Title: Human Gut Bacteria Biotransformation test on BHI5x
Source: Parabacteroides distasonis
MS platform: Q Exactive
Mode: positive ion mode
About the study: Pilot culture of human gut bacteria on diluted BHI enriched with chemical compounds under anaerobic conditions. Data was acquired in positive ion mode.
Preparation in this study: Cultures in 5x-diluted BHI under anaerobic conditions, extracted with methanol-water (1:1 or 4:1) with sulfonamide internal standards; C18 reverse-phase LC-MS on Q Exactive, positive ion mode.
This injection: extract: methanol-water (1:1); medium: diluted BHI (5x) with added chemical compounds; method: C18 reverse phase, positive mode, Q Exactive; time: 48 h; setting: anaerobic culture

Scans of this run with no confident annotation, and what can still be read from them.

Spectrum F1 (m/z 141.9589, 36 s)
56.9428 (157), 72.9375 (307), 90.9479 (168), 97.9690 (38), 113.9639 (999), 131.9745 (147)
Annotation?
Reads as inorganic or metal-containing ion.

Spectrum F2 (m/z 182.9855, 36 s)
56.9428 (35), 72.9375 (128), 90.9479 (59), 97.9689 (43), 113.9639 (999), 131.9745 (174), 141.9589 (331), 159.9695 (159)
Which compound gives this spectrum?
Reads as inorganic or metal-containing ion.

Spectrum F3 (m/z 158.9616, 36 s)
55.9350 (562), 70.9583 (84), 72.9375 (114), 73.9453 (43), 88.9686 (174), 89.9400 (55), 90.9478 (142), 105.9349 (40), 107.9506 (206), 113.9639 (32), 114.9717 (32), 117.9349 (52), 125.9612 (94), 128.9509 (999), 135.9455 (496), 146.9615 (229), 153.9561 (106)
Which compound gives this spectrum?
Reads as inorganic or metal-containing ion.

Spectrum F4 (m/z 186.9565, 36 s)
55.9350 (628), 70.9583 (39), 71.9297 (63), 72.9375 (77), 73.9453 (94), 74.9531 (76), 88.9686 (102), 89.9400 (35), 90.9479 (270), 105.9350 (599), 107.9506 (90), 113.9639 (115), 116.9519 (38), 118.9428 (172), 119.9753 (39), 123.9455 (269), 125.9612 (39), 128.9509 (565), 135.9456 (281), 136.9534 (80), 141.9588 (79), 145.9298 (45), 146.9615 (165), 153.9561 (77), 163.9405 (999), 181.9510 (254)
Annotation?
Reads as inorganic or metal-containing ion.

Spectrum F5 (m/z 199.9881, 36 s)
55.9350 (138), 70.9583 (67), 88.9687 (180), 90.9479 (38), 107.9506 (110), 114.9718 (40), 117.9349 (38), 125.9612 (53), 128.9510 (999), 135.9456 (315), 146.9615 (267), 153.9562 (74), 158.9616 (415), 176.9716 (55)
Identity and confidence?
Reads as inorganic or metal-containing ion.

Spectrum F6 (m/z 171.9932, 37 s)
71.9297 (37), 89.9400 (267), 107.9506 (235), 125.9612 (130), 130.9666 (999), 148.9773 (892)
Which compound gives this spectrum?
Reads as inorganic or metal-containing ion.

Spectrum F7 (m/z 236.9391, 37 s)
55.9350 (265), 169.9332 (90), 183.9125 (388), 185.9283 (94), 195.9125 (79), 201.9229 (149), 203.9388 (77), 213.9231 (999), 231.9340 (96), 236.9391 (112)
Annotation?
Reads as inorganic or metal-containing ion.

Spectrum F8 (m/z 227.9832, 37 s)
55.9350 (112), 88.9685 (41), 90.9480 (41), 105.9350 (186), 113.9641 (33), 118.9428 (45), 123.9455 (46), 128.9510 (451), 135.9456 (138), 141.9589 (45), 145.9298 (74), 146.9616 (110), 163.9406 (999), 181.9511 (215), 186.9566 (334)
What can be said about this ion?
Reads as inorganic or metal-containing ion.

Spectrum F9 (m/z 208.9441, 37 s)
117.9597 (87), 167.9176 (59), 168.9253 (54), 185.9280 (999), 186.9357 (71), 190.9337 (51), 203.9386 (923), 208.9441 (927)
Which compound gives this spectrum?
Reads as inorganic or metal-containing ion.

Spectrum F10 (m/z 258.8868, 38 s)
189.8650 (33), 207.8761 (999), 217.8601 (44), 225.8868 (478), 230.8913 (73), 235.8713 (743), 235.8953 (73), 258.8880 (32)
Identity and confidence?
Likely iron adduct ion: Fe2C4H5NO5+.

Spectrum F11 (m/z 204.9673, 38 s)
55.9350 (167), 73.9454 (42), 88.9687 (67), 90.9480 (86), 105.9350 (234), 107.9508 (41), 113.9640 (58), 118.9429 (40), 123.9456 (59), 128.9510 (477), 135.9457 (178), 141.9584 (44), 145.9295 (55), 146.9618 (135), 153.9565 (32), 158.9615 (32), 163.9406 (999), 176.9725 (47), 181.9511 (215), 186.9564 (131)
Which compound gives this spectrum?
Reads as inorganic or metal-containing ion.

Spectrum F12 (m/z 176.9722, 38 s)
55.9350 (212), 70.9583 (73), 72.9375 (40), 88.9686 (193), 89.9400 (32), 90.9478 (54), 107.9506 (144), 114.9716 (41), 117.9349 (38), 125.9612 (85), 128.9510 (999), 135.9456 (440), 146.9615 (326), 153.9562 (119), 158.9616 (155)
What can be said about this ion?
Reads as inorganic or metal-containing ion.

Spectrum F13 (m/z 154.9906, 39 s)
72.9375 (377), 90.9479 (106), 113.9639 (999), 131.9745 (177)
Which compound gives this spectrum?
Reads as inorganic or metal-containing ion.

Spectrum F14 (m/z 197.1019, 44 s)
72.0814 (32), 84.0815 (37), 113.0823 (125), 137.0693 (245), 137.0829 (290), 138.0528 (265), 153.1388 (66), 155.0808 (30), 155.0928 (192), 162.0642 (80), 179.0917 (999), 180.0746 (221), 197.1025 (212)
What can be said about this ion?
Ion formula C6H14N4NaO2+; adduct and structure open. Likely class: Carboxylic acids and derivatives.
Annotated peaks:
- 113.0823 = C4H9N4+ (loss of C2H5NaO2)
- 137.0693 = C5H10N2NaO+ (loss of CH4N2O)
- 137.0829 = C6H9N4+ (loss of H5NaO2)
- 138.0528 = C5H9NNaO2+ (loss of CH5N3)
- 155.0928 = C6H11N4O+ (loss of H3NaO)
- 180.0746 = C6H11N3NaO2+ (loss of NH3)
- 197.1025 = C6H14N4NaO2+ (precursor)

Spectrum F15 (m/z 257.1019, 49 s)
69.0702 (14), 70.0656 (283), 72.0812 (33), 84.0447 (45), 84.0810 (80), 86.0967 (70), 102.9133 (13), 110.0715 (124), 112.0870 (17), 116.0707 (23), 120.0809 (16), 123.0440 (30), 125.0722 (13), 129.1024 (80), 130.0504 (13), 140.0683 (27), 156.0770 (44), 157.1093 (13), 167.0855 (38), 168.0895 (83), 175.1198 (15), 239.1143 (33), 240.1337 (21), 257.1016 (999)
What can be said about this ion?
Ion formula probably C11H14N4NaO2+. This ion alone may not settle the call.
Annotated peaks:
- 69.0702 = C5H9+
- 70.0656 = C4H8N+
- 72.0812 = C4H10N+
- 84.0447 = C4H6NO+
- 84.0810 = C5H10N+
- 86.0967 = C5H12N+
- 110.0715 = C5H8N3+
- 112.0870 = C5H10N3+
- 116.0707 = C5H10NO2+
- 120.0809 = C8H10N+
- 123.0440 = C7H7O2+
- 140.0683 = C5H11NNaO2+
- 156.0770 = C6H10N3O2+
- 168.0895 = C8H12N2O2+•
- 257.1016 = C11H14N4NaO2+ (precursor)

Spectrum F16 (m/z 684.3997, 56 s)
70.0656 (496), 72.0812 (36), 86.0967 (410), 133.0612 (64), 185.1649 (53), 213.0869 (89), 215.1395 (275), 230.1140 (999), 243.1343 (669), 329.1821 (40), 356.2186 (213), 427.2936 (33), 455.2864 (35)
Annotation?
By mass alone: 86.0967 C5H12N+, 70.0656 C4H8N+. Commonly read as 86.0967 (leucine or isoleucine immonium), 70.0656 (proline immonium), though other structures fit. Formula: undetermined. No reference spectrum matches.
